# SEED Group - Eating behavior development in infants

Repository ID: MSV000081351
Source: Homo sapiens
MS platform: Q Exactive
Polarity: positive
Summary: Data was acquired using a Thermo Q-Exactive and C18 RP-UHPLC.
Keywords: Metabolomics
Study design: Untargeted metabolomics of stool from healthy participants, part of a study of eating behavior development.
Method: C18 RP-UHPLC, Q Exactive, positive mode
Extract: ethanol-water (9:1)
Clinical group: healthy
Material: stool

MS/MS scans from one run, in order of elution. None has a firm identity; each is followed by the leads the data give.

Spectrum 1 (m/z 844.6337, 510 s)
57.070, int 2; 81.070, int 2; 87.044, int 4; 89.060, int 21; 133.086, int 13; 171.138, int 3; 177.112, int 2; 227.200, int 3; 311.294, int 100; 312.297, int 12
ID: Low-mass fragments fit 89.060 C4H9O2+. Possible markers: 89.060 (polyethylene glycol unit).

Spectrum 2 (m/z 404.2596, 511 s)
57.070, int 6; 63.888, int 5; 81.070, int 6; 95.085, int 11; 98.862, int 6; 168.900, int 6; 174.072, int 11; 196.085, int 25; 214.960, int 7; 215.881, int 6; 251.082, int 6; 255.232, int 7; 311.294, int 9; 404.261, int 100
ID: Low-mass fragments fit 95.085 C7H11+, 81.070 C6H9+, 57.070 C4H9+.

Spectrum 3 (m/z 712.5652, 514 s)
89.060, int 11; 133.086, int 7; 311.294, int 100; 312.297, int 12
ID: Low-mass fragments fit 89.060 C4H9O2+. Formula candidates: C48H74NO3+, score 0.52.

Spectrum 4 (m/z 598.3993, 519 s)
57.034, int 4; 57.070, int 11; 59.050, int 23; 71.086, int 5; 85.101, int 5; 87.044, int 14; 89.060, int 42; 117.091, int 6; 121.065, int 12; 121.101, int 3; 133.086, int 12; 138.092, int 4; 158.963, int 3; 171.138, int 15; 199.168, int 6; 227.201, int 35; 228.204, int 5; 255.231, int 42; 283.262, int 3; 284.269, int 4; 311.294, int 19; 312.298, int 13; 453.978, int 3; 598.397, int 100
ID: Low-mass fragments fit 171.138 C10H19O2+, 121.065 C8H9O+, 89.060 C4H9O2+, 87.044 C4H7O2+, 59.050 C3H7O+. Possible markers: 89.060 (polyethylene glycol unit).

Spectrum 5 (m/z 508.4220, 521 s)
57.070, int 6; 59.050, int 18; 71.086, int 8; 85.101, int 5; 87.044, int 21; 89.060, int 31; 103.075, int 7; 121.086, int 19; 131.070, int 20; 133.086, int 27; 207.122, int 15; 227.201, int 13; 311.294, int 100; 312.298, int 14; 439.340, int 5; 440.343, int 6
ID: Main product ions: 131.070 C6H11O3+, 87.044 C4H7O2+. Likely formula C27H54O7 ([M+NH4]+, ion C27H58NO7+).

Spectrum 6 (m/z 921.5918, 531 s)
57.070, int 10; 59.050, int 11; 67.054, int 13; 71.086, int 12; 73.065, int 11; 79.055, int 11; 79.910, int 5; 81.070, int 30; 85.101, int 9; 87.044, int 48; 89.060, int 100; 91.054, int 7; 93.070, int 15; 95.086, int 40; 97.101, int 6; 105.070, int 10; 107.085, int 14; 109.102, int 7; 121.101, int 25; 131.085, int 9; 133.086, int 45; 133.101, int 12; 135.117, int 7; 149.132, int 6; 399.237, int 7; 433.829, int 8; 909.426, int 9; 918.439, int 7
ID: Likely formula C46H90O15 ([M+K]+, ion C46H90KO15+). This ion alone may not settle the call.

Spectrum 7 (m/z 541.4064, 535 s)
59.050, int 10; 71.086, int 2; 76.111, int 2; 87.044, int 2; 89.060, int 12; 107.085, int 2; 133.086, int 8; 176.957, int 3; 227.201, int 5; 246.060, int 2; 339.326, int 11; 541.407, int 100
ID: Low-mass fragments fit 107.085 C8H11+, 89.060 C4H9O2+, 87.044 C4H7O2+, 71.086 C5H11+, 59.050 C3H7O+. Possible markers: 89.060 (polyethylene glycol unit). Formula candidates: C29H58NaO7+, score 0.42.

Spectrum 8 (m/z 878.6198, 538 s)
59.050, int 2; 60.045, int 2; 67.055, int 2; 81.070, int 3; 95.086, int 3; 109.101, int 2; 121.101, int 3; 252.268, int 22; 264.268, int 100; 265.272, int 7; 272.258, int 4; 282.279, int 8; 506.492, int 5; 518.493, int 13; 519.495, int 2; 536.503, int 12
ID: Tentatively the lipid Hex2Cer 34:1;O3 (C46H87NO14, [M+H]+).

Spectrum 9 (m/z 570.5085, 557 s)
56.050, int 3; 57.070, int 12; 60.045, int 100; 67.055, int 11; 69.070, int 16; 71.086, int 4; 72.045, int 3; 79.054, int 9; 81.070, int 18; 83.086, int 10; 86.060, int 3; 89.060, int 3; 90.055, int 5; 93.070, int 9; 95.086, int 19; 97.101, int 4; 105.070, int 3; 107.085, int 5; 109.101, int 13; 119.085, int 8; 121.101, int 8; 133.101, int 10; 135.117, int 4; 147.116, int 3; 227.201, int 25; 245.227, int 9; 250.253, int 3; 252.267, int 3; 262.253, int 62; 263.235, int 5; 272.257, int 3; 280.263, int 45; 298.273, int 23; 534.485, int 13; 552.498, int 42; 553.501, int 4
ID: Precursor loses H2O to 552.498. Likely formula C34H67NO5 ([M+H]+, ion C34H68NO5+).
